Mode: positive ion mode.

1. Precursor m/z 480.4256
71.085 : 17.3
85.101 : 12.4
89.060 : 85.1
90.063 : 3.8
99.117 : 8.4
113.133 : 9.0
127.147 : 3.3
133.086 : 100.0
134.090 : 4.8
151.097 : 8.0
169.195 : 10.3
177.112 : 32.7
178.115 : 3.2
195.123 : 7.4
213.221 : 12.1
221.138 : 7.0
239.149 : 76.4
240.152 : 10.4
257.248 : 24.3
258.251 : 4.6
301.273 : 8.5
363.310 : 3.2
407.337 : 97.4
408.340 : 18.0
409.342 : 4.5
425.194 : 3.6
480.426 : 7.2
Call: [M+NH4]+ of C26H54O6; a weak lead is CCCCCCCCCCCCOCCOCCOCCOCCOCCOCCCC or something close to it. Class: Organooxygen compounds. Retention 20.0 min.
Assigned peaks: 71.085 C5H11+ | 85.101 C6H13+ | 99.117 C7H15+ | 113.133 C8H17+ | 151.097 C6H15O4+ | 169.195 C12H25+ | 195.123 C8H19O5+ | 213.221 C14H29O+ | 239.149 C10H23O6+ | 257.248 C16H33O2+ | 407.337 C22H47O6+ (C4H11N lost) | 480.426 C26H58NO6+ precursor

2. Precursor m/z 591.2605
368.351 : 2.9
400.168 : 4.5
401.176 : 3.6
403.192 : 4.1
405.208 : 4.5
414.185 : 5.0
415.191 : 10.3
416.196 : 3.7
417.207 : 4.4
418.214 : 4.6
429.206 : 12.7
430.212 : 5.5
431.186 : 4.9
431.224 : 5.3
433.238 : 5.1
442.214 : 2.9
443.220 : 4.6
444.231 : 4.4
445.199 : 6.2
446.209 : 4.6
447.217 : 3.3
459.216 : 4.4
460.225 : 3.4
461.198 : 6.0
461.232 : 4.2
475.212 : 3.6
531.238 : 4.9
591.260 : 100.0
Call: Tentative composition C35H35N4O5+. Class: Tetrapyrroles and derivatives. Retention 20.1 min.
Candidates for C35H34N4O5 [M+H]+, with the chance of each: C=CC1=C(C)c2cc3[nH]c(cc4nc(cc5[nH]c(cc1n2)c(C)c5C(=O)CC(=O)OC)C(CCC(=O)O)=C4C)c(C)c3C=C 0.22 | C=Cc1c(C)c2cc3nc(c4c5nc(cc6[nH]c(cc1[nH]2)c(C)c6CC)C(C)=C5C(=O)OC(=O)C4)C1(CC1CC(=O)O)C3C 0.03 | other 0.75
Assigned peaks: 418.214 C25H28N3O3+ | 429.206 C28H29O4+ | 430.212 C26H28N3O3+ | 442.214 C27H28N3O3+ | 445.199 C26H27N3O4+• | 446.209 C26H28N3O4+ | 460.225 C27H30N3O4+ | 461.198 C29H25N4O2+ | 475.212 C30H27N4O2+ | 531.238 C33H31N4O3+ (C2H4O2 lost) | 591.260 C35H35N4O5+ precursor

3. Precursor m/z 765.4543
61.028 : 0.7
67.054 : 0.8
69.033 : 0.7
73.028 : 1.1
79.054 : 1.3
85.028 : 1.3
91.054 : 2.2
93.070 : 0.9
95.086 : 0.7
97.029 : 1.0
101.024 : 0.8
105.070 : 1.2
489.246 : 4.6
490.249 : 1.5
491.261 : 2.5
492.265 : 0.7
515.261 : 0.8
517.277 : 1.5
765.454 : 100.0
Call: Low-mass fragments fit 105.070 C8H9+, 101.024 C4H5O3+, 97.029 C5H5O2+, 95.086 C7H11+, 93.070 C7H9+, 91.054 C7H7+, 85.028 C4H5O2+, 79.054 C6H7+, 73.028 C3H5O2+, 67.054 C5H7+, 61.028 C2H5O2+. Possible markers: 91.054 (benzyl or tropylium). Formula: undetermined. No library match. Retention 20.2 min.

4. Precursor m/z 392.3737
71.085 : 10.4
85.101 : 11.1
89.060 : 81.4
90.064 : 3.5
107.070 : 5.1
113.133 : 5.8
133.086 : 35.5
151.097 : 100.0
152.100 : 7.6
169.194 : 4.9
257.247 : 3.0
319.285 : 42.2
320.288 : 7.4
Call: [M+NH4]+ of C22H46O4; a weak lead is 1-[2-[2-(2-hexoxyethoxy)ethoxy]ethoxy]decane, CCCCCCCCCCOCCOCCOCCOCCCCCC or something close to it. Class: Organooxygen compounds. Retention 20.4 min.
Assigned peaks: 71.085 C5H11+ | 85.101 C6H13+ | 107.070 C4H11O3+ | 113.133 C8H17+ | 151.097 C6H15O4+ | 319.285 C18H39O4+ (C4H11N lost)

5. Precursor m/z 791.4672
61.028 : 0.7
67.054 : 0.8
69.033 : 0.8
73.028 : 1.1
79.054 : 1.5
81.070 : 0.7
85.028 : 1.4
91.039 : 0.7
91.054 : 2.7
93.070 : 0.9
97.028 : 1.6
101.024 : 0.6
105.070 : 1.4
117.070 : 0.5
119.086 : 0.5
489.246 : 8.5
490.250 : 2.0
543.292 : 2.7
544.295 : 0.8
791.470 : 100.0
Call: Low-mass fragments fit 119.086 C9H11+, 117.070 C9H9+, 105.070 C8H9+, 101.024 C4H5O3+, 97.028 C5H5O2+, 93.070 C7H9+, 91.054 C7H7+, 91.039 C3H7O3+, 85.028 C4H5O2+, 81.070 C6H9+, 79.054 C6H7+, 73.028 C3H5O2+, 67.054 C5H7+, 61.028 C2H5O2+. Possible markers: 91.054 (benzyl or tropylium). Formula: undetermined. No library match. Retention 20.5 min.

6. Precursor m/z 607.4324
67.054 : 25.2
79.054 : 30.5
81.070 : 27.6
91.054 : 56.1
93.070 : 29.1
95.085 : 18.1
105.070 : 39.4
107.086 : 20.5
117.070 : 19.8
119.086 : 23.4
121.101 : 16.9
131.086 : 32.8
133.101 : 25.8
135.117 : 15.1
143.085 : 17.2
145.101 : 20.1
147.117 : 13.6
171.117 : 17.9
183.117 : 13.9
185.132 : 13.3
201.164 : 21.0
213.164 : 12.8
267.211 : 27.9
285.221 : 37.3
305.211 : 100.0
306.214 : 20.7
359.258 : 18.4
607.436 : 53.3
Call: Tentative composition C39H59O5+. Retention 20.5 min.
Assigned peaks: 67.054 C5H7+ | 79.054 C6H7+ | 81.070 C6H9+ | 91.054 C7H7+ | 93.070 C7H9+ | 95.085 C7H11+ | 105.070 C8H9+ | 107.086 C8H11+ | 117.070 C9H9+ | 119.086 C9H11+ | 121.101 C9H13+ | 131.086 C10H11+ | 133.101 C10H13+ | 135.117 C10H15+ | 143.085 C11H11+ | 145.101 C11H13+ | 147.117 C11H15+ | 171.117 C13H15+ | 183.117 C14H15+ | 185.132 C14H17+ | 201.164 C15H21+ | 213.164 C16H21+ | 267.211 C20H27+ | 285.221 C20H29O+ | 305.211 C19H29O3+ | 359.258 C23H35O3+ | 607.436 C39H59O5+ precursor

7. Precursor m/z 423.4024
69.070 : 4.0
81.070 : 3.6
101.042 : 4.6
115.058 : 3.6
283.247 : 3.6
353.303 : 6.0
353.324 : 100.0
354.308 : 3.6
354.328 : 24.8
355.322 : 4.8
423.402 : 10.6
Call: Formula candidates: C28H55S+ (63% of fragment height). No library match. Retention 20.5 min.

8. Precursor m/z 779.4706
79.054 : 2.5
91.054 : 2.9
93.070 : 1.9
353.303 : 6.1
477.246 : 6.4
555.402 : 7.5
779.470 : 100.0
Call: Tentative composition C44H68NaO10+. Retention 20.6 min.
Assigned peaks: 79.054 C6H7+ | 91.054 C7H7+ | 93.070 C7H9+ | 353.303 C20H42NaO3+ | 477.246 C24H38NaO8+ | 555.402 C33H56NaO5+ | 779.470 C44H68NaO10+ precursor

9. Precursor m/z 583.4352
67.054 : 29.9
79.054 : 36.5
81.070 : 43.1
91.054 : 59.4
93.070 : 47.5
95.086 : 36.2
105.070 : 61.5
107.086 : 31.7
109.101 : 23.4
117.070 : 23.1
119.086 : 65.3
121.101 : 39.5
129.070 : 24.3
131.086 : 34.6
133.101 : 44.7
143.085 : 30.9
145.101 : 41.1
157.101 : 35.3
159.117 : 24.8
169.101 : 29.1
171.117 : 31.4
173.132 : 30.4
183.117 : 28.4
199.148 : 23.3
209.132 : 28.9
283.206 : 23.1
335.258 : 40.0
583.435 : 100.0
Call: Tentative composition C37H59O5+. A better scan would help confirm this. Retention 20.7 min.
Assigned peaks: 67.054 C5H7+ | 79.054 C6H7+ | 81.070 C6H9+ | 91.054 C7H7+ | 93.070 C7H9+ | 95.086 C7H11+ | 105.070 C8H9+ | 107.086 C8H11+ | 109.101 C8H13+ | 117.070 C9H9+ | 119.086 C9H11+ | 121.101 C9H13+ | 129.070 C10H9+ | 131.086 C10H11+ | 133.101 C10H13+ | 143.085 C11H11+ | 145.101 C11H13+ | 157.101 C12H13+ | 159.117 C12H15+ | 169.101 C13H13+ | 171.117 C13H15+ | 173.132 C13H17+ | 183.117 C14H15+ | 199.148 C15H19+ | 209.132 C16H17+ | 283.206 C20H27O+ | 335.258 C21H35O3+ | 583.435 C37H59O5+ precursor

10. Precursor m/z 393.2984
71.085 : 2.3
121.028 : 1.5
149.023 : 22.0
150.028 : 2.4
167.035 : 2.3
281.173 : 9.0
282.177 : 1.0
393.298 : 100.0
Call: Composition C22H42NaO4+; not identified further. Retention 20.9 min.

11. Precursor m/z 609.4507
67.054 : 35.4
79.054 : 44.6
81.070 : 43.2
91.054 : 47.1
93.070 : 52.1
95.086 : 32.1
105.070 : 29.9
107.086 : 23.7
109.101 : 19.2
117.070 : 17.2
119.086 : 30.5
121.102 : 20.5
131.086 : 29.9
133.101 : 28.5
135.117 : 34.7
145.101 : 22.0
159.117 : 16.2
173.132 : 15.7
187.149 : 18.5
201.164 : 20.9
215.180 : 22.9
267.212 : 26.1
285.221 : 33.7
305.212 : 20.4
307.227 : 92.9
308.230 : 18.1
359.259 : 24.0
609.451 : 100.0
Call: Tentative composition C39H61O5+. Retention 21.0 min.
Assigned peaks: 67.054 C5H7+ | 79.054 C6H7+ | 81.070 C6H9+ | 91.054 C7H7+ | 93.070 C7H9+ | 95.086 C7H11+ | 105.070 C8H9+ | 107.086 C8H11+ | 109.101 C8H13+ | 117.070 C9H9+ | 119.086 C9H11+ | 121.102 C9H13+ | 131.086 C10H11+ | 133.101 C10H13+ | 135.117 C10H15+ | 145.101 C11H13+ | 159.117 C12H15+ | 173.132 C13H17+ | 187.149 C14H19+ | 201.164 C15H21+ | 215.180 C16H23+ | 267.212 C20H27+ | 285.221 C20H29O+ | 305.212 C19H29O3+ | 307.227 C19H31O3+ | 359.259 C23H35O3+ | 609.451 C39H61O5+ precursor

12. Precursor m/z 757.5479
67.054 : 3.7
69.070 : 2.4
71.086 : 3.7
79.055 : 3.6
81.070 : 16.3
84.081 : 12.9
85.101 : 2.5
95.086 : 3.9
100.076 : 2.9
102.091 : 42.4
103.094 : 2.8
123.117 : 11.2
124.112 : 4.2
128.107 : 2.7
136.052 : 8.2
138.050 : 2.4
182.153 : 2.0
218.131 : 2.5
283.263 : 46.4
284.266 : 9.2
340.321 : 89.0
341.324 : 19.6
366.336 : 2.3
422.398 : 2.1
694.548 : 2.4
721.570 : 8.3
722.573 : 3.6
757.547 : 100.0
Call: Low-mass fragments fit 123.117 C9H15+, 84.081 C5H10N+, 81.070 C6H9+. Formula: undetermined. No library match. Retention 21.2 min.

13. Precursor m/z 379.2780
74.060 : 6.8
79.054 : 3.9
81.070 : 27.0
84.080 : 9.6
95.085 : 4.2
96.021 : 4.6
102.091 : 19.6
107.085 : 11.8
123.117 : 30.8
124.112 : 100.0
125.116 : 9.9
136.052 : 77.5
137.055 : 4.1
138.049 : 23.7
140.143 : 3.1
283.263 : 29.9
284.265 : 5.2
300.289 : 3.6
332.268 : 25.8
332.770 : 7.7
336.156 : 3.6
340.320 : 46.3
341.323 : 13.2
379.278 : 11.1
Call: Low-mass fragments fit 124.112 C8H14N+, 123.117 C9H15+, 107.085 C8H11+, 84.080 C5H10N+, 81.070 C6H9+, 74.060 C3H8NO+. Formula: undetermined. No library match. Retention 21.2 min.

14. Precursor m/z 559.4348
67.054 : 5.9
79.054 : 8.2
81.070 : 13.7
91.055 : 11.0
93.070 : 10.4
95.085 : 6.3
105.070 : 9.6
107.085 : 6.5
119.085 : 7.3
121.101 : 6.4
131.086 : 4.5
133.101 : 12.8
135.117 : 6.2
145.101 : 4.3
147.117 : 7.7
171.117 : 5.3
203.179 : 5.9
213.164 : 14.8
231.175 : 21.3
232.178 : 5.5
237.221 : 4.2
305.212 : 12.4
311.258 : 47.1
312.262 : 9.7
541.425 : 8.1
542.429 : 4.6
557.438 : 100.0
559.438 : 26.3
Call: Tentative composition C35H59O5+. Class: Glycerolipids. Retention 21.2 min.
Assigned peaks: 67.054 C5H7+ | 79.054 C6H7+ | 81.070 C6H9+ | 91.055 C7H7+ | 93.070 C7H9+ | 95.085 C7H11+ | 105.070 C8H9+ | 107.085 C8H11+ | 119.085 C9H11+ | 121.101 C9H13+ | 131.086 C10H11+ | 133.101 C10H13+ | 135.117 C10H15+ | 145.101 C11H13+ | 147.117 C11H15+ | 171.117 C13H15+ | 203.179 C15H23+ | 213.164 C16H21+ | 231.175 C16H23O+ | 237.221 C16H29O+ | 305.212 C19H29O3+ | 311.258 C19H35O3+ | 541.425 C35H57O4+ (H2O lost) | 559.438 C35H59O5+ precursor

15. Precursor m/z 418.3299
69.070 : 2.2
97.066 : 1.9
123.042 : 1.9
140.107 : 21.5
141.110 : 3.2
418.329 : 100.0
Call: Low-mass fragments fit 140.107 C8H14NO+, 97.066 C6H9O+, 69.070 C5H9+. Formula candidates: C26H44NO3+ (70% of fragment height). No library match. Retention 21.3 min.

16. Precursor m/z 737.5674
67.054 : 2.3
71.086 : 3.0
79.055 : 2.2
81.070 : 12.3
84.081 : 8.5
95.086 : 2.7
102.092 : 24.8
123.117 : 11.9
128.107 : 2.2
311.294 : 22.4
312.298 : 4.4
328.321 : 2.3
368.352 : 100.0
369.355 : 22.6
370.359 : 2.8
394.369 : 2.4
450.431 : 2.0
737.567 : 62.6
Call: Low-mass fragments fit 123.117 C9H15+, 102.092 C5H12NO+, 84.081 C5H10N+, 81.070 C6H9+. Formula candidates: C42H77N2O8+ (85% of fragment height). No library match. Retention 21.3 min.

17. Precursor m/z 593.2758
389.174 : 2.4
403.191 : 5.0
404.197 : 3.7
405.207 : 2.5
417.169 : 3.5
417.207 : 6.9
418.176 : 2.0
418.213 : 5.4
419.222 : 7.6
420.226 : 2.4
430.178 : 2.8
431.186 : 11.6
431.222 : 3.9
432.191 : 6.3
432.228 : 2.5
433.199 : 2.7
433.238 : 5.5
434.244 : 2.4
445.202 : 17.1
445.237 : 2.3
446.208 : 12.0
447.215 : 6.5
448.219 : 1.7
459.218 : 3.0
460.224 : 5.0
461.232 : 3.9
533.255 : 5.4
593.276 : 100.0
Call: Ion C35H37N4O5+, likely [M+H]+ of C35H36N4O5; structure open. Class: Tetrapyrroles and derivatives. Retention 21.3 min.
Assigned peaks: 404.197 C24H26N3O3+ | 417.169 C26H25O5+ | 418.176 C24H24N3O4+ | 418.213 C25H28N3O3+ | 430.178 C25H24N3O4+ | 432.191 C25H26N3O4+ | 432.228 C26H30N3O3+ | 433.199 C25H27N3O4+• | 446.208 C26H28N3O4+ | 447.215 C26H29N3O4+• | 460.224 C27H30N3O4+ | 533.255 C33H33N4O3+ (C2H4O2 lost) | 593.276 C35H37N4O5+ precursor

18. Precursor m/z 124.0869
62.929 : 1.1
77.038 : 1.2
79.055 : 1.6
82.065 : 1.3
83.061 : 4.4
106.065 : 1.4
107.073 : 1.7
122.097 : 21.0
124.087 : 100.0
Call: Tentative composition C6H10N3+. Retention 21.3 min.

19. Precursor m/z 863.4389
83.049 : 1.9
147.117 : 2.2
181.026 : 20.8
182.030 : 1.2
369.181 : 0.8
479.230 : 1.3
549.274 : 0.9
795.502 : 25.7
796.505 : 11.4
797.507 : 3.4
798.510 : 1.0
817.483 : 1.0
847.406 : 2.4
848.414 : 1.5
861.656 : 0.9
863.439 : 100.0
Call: Low-mass fragments fit 147.117 C11H15+, 83.049 C5H7O+. Formula: undetermined. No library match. Retention 21.5 min.

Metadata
Sample origin: Pseudo-nitzschia multistriata
Acquired on: Bruker Daltonics maXis series
Material: cell pellet endo-metabolites
Medium: artificial sea water
Project: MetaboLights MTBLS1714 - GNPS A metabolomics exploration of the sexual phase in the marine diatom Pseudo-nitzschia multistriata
